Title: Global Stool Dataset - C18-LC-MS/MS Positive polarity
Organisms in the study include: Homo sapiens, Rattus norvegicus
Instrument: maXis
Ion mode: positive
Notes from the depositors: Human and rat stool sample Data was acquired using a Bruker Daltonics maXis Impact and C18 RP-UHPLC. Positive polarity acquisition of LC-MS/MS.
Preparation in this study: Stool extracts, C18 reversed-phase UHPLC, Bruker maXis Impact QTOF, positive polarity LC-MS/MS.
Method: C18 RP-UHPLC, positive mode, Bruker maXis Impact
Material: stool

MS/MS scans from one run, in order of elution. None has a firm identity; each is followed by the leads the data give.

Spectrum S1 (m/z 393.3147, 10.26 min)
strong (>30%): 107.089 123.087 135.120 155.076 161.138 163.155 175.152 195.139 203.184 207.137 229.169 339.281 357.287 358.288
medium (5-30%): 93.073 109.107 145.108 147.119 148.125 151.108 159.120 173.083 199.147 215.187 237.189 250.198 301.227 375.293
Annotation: Losses from the precursor: 3 H2O to 339.281. By mass alone: 163.155 C6H19N4O+. No formula scored well. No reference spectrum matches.

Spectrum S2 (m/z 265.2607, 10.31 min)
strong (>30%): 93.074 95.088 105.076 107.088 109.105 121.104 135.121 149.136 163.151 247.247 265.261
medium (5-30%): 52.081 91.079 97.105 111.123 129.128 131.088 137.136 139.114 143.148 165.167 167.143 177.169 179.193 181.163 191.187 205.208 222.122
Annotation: No formula scored well. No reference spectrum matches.

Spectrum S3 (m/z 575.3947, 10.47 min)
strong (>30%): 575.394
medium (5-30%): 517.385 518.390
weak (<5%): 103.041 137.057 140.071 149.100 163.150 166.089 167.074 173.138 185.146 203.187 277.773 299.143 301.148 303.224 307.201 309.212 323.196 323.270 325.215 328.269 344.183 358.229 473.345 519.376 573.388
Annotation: By mass alone: 173.138 C7H17N4O+, 140.071 C7H10NO2+. No formula scored well. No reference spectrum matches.

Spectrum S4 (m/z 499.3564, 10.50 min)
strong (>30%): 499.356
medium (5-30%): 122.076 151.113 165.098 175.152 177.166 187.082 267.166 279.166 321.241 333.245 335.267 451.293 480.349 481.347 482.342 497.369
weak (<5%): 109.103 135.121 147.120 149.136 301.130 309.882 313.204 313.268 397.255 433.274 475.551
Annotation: Losses from the precursor: H2O to 481.347. No formula scored well. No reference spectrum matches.

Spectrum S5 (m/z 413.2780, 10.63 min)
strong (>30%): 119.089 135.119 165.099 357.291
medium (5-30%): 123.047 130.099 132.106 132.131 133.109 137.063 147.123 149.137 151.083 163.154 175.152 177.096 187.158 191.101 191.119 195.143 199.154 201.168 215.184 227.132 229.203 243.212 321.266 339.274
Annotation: By mass alone: 163.154 C6H19N4O+, 147.123 C5H15N4O+. No formula scored well. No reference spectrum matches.

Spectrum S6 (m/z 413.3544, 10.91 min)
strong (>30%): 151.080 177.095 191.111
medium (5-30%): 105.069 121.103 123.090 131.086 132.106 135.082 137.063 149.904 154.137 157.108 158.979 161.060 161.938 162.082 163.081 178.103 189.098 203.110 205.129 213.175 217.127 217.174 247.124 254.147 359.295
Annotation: By mass alone: 131.086 C10H11+, 105.069 C8H9+. No formula scored well. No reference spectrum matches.

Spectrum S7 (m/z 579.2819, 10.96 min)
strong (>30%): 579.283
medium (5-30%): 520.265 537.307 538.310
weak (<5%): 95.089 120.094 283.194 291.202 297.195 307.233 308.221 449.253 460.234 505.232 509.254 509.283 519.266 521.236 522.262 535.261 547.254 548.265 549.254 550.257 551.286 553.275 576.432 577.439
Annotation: Losses from the precursor: CO to 551.286, CH4O to 547.254. No formula scored well. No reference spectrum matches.

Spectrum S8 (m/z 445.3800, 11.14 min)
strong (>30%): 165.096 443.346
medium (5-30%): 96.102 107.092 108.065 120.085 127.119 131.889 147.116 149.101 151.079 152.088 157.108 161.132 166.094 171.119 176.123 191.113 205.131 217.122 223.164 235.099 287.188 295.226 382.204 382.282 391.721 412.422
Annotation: By mass alone: 161.132 C12H17+, 147.116 C11H15+, 108.065 C3H10NO3+. No formula scored well. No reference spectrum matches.

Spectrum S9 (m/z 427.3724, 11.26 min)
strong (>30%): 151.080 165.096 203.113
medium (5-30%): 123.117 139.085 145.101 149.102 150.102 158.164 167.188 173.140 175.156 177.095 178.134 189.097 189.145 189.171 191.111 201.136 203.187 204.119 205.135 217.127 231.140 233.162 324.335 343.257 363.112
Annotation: By mass alone: 158.164 C8H20N3+, 145.101 C11H13+, 123.117 C9H15+. No formula scored well. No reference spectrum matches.

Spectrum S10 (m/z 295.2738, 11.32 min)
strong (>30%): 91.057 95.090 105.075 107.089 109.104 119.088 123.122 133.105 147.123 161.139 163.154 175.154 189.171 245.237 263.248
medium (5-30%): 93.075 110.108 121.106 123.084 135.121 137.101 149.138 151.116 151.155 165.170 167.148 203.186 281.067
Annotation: Losses from the precursor: CH4O to 263.248. No formula scored well. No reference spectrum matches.

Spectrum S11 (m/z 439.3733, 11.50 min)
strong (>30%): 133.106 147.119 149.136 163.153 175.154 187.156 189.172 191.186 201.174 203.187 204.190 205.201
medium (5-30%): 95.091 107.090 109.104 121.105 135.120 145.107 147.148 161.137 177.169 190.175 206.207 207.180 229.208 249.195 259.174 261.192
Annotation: By mass alone: 147.148 C7H19N2O+. No formula scored well. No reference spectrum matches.

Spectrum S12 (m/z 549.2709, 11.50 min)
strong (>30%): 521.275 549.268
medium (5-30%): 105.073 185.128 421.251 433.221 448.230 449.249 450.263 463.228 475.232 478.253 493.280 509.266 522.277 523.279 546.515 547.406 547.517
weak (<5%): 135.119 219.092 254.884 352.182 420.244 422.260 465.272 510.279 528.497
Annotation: Losses from the precursor: CO to 521.275. No formula scored well. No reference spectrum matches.

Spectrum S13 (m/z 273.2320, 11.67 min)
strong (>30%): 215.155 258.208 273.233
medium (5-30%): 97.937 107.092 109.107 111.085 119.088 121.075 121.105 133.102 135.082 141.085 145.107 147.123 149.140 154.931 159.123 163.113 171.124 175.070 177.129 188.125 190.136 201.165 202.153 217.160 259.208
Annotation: By mass alone: 133.102 C10H13+. No formula scored well. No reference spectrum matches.

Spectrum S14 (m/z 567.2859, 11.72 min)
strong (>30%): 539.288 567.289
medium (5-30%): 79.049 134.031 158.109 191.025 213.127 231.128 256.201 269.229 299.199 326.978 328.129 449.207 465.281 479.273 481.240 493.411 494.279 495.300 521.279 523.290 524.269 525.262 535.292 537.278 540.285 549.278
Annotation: Losses from the precursor: H2O to 549.278, CO to 539.288, CH2O to 537.278, CH2O2 to 521.279. No formula scored well. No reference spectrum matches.

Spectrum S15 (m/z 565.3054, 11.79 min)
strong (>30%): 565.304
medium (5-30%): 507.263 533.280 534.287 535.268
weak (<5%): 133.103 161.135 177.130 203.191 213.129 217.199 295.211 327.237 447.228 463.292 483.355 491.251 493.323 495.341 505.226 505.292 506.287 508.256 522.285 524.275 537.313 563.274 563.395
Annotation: Losses from the precursor: CO to 537.313, CH4O to 533.280. No formula scored well. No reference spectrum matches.

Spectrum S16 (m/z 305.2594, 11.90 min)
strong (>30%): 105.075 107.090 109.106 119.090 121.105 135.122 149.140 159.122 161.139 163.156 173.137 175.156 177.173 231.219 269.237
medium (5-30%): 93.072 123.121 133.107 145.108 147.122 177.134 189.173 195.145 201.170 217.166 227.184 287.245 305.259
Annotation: Losses from the precursor: 2 H2O to 269.237. No formula scored well. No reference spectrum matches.

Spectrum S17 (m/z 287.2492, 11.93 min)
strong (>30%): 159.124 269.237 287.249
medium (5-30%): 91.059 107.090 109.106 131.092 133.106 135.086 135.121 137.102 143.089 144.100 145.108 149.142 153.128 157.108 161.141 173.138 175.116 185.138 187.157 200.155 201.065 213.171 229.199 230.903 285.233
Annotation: Losses from the precursor: H2O to 269.237. No formula scored well. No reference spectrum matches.

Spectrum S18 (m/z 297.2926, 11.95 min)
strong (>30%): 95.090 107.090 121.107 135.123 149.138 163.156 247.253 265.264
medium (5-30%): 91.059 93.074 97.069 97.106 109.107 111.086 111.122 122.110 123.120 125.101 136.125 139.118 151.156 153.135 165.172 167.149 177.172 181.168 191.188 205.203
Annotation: No formula scored well. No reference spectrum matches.

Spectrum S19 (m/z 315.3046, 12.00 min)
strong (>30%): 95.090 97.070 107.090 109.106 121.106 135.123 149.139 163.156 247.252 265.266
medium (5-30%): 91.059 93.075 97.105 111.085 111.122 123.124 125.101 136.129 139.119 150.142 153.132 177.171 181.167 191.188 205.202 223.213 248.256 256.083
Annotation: No formula scored well. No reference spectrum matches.
